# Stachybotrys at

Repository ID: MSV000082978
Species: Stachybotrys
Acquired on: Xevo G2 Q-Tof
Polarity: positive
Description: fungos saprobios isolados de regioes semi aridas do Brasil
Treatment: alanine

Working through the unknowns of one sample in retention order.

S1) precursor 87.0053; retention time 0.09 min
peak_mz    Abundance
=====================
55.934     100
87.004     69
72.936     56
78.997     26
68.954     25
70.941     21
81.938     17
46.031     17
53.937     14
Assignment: Reads as inorganic or metal-containing ion. Estimated probability 0.80.

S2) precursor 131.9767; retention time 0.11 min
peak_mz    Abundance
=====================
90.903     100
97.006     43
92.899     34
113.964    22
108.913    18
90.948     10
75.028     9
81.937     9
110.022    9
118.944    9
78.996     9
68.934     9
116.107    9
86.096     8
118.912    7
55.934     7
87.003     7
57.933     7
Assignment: Neutral losses: H2O to 113.964. No confident formula. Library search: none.

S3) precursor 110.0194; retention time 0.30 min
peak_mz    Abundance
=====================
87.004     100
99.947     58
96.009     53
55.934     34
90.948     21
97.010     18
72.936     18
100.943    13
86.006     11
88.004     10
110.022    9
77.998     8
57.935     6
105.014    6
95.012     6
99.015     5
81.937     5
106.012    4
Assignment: No confident formula. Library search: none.

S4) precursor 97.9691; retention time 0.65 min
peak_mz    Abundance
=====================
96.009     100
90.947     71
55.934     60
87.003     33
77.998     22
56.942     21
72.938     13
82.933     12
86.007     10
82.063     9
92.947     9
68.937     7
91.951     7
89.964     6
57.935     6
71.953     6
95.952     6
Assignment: Reads as inorganic or metal-containing ion. Estimated probability 0.80.

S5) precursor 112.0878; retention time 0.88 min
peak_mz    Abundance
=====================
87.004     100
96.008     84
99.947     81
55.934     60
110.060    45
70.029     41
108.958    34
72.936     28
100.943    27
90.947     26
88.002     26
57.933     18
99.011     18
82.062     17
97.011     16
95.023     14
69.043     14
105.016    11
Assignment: Tentative composition C5H10N3+. Much of the strong signal is not assigned to this ion.

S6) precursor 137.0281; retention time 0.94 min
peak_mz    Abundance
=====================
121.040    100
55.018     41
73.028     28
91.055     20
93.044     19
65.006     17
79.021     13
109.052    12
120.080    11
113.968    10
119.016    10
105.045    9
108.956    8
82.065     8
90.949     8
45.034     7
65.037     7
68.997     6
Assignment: Small ions: 91.055 C7H7+, 73.028 C3H5O2+, 45.034 C2H5O+. Possible markers: 91.055 (benzyl or tropylium). No confident formula. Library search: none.

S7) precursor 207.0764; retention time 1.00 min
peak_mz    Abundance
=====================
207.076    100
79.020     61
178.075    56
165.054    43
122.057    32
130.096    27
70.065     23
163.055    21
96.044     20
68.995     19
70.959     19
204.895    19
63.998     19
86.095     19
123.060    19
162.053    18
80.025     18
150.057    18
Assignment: Neutral losses: CH3NO to 162.053. Small ions: 130.096 C5H12N3O+, 70.065 C4H8N+. Possible markers: 70.065 (proline immonium). No confident formula. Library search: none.

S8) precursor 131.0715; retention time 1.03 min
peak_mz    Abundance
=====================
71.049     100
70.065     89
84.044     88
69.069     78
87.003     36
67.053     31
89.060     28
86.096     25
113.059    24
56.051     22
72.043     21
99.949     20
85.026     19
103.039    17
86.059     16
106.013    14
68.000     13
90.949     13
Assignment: Neutral losses: H2O to 113.059, C2H2O to 89.060, C2H4O2 to 71.049, CH2O2 + H2O to 67.053. Small ions: 103.039 C4H7O3+, 89.060 C4H9O2+, 70.065 C4H8N+, 69.069 C5H9+. Possible markers: 89.060 (polyethylene glycol unit), 70.065 (proline immonium). No confident formula. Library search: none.

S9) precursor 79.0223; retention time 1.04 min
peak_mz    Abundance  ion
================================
63.997     100
62.989     27         CH3OS+
61.010     18         C2H5S+
62.017     14
47.002     10
79.021     9          C2H7OS+ precursor
65.993     8
48.992     7
58.502     5
64.172     4
47.802     4
Assignment: [M+H]+ of C2H6OS, probably Dimethyl sulfoxide, C[S+](C)[O-]. Estimated probability 0.88.
Ranked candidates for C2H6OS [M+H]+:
- Dimethyl sulfoxide, C[S+](C)[O-], p=88%
- other, p=12%

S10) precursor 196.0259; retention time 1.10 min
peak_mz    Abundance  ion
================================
178.013    100
181.036    30
164.034    26
196.024    12         C8H6NO5+ precursor
179.016    10
150.017    8          C7H4NO3+
107.049    7
66.034     6          C4H4N+
70.065     6
155.080    6
153.040    5
124.040    5          C6H6NO2+
135.041    5
153.055    5
182.040    5
94.029     4          C5H4NO+
135.032    4
152.034    4
Assignment: Ion C8H6NO5+, likely [M+H]+ of C8H5NO5; structure open. Estimated probability 0.82.

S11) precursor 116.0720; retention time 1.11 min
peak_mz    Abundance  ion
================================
71.050     100        C4H7O+
84.045     87         C4H6NO+
56.050     40         C3H6N+
72.052     18
58.066     12         C3H8N+
65.941     11
98.061     9          C5H8NO+
74.061     8
110.060    8
73.054     8
88.909     7
90.954     7
80.036     7
97.008     7
111.047    7
111.970    7
74.937     7
114.089    6
Assignment: Ion C5H10NO2+, likely [M+H]+ of C5H9NO2; structure open. Estimated probability 0.83.

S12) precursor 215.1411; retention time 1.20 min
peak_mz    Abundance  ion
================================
169.132    100
86.096     75         C5H12N+
141.102    37         C7H13N2O+
72.080     31         C4H10N+
141.139    31         C8H17N2+
197.128    28         C10H17N2O2+
113.071    23         C5H9N2O+
69.069     23         C5H9+
56.050     16         C3H6N+
158.060    15
74.059     14         C3H8NO+
114.093    14
170.138    14
126.127    13         C8H16N+
85.039     12         C3H5N2O+
85.058     12
84.044     11         C4H6NO+
155.080    11         C7H11N2O2+
Assignment: Ion C10H19N2O3+, likely [M+H]+ of C10H18N2O3; structure open. Estimated probability 0.93.
Ranked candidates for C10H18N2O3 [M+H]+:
- CC(C)CC1NC(=O)C(C(C)O)NC1=O, p=23%
- 3-butan-2-yl-6-(1-hydroxyethyl)piperazine-2,5-dione, CCC(C)C1NC(=O)C(C(C)O)NC1=O (in silico), p=10%
- CC(C)CC1NC(C(C)C(=O)O)NC1=O, p=3%
- other, p=64%

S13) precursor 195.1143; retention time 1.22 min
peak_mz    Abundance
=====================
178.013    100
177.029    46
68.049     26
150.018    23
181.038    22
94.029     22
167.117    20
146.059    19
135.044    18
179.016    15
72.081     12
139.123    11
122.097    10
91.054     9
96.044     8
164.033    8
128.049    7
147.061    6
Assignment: Ion C10H15N2O2+, likely [M+H]+ of C10H14N2O2; structure open. Much of the strong signal is not assigned to this ion.

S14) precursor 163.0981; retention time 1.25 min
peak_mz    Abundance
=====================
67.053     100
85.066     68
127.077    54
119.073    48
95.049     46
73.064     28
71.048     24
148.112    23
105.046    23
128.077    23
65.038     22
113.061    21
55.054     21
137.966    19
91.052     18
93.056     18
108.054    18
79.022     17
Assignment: The ion is C7H15O4+.

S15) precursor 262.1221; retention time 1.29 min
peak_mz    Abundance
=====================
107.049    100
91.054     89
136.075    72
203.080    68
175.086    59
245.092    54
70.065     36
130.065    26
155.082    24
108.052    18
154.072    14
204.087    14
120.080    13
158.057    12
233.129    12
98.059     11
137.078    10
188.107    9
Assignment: Neutral losses: NH3 to 245.092. Tentative formulas, best first: C13H16N3O3+, score 0.74. If right, neutral C13H15N3O3, [M+H]+. If C13H16N3O3+: fragment formulas: 245.092 C13H13N2O3+, 203.080 C11H11N2O2+, 188.107 C12H14NO+, 175.086 C10H11N2O+, 155.082 C7H11N2O2+, 136.075 C8H10NO+, 130.065 C9H8N+, 120.080 C8H10N+, 107.049 C7H7O+, 98.059 C5H8NO+, 91.054 C7H7+, 70.065 C4H8N+. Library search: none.

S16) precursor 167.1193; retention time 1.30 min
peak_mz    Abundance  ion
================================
148.112    100
119.072    47         C8H9N+•
70.065     33         C4H8N+
121.028    23
118.064    22         C8H8N+
106.065    19         C7H8N+
93.058     19         C6H7N+•
107.047    16
98.060     14         C5H8NO+
72.080     14         C4H10N+
68.048     11
123.045    11
149.116    10
149.024    9
141.101    9          C7H13N2O+
78.034     8          C5H4N+
79.053     8          C6H7+
108.042    8
Assignment: Ion C9H15N2O+, likely [M+H]+ of C9H14N2O; structure open. Estimated probability 0.91.

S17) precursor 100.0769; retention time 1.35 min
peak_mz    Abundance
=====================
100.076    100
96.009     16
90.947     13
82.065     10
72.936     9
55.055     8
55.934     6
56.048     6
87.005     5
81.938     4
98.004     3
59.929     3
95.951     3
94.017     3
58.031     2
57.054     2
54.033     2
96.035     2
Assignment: Ion C5H10NO+, likely [M+H]+ of C5H9NO; structure open.

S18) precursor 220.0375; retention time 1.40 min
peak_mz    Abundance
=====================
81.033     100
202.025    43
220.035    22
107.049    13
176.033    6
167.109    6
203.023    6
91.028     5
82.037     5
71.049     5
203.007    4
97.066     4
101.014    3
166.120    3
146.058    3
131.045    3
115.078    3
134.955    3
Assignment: Neutral losses: H2O to 202.025. Tentative formulas, best first: C9H6N3O4+, score 0.85. If right, neutral C9H5N3O4, [M+H]+. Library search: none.

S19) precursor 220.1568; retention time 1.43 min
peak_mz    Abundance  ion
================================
81.033     100        C5H5O+
202.025    12
107.049    10         C7H7O+
82.035     7
203.009    6
167.029    5
103.029    4
115.080    4
176.035    4
188.044    3
79.054     3
105.046    3
108.051    3
71.048     3
199.048    3
156.045    2
175.073    2
185.118    2
Assignment: Tentative composition C10H22NO4+. Estimated probability 0.67.

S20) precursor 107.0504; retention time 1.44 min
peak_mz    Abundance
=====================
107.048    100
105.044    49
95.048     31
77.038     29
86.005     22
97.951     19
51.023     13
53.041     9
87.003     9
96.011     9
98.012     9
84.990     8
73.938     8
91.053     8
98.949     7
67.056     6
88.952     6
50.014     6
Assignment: Tentative composition C7H7O+.

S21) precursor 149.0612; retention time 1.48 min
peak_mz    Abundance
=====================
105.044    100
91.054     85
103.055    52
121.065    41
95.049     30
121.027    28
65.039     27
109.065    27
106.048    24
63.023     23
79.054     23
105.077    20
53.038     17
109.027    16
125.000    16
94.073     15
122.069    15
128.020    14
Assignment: The ion is C9H9O2+. Much of the strong signal is not assigned to this ion.

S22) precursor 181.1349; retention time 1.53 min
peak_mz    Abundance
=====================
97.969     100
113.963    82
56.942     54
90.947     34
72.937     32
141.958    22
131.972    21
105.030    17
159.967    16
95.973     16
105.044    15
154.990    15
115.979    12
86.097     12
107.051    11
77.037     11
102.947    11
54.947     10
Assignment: Tentative composition C10H17N2O+. This scan alone may not settle the call. Much of the strong signal is not assigned to this ion.

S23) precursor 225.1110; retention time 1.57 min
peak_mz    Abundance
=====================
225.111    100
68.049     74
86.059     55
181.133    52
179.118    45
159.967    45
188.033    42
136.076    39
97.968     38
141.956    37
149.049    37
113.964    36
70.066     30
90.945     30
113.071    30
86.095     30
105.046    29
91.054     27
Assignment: Small ions: 91.054 C7H7+, 86.095 C5H12N+, 86.059 C4H8NO+, 70.066 C4H8N+, 68.049 C4H6N+. Possible markers: 91.054 (benzyl or tropylium), 86.095 (leucine or isoleucine immonium), 70.066 (proline immonium). No confident formula. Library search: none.

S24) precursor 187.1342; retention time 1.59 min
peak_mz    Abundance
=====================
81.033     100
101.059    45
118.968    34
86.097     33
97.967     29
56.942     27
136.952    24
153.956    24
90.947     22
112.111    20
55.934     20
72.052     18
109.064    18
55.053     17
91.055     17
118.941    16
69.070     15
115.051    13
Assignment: Small ions: 69.070 C5H9+. No confident formula. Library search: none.

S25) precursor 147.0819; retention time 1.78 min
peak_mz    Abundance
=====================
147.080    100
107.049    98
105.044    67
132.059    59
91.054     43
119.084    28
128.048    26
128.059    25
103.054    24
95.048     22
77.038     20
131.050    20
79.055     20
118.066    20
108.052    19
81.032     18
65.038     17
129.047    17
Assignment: The ion is C10H11O+. This scan alone may not settle the call.
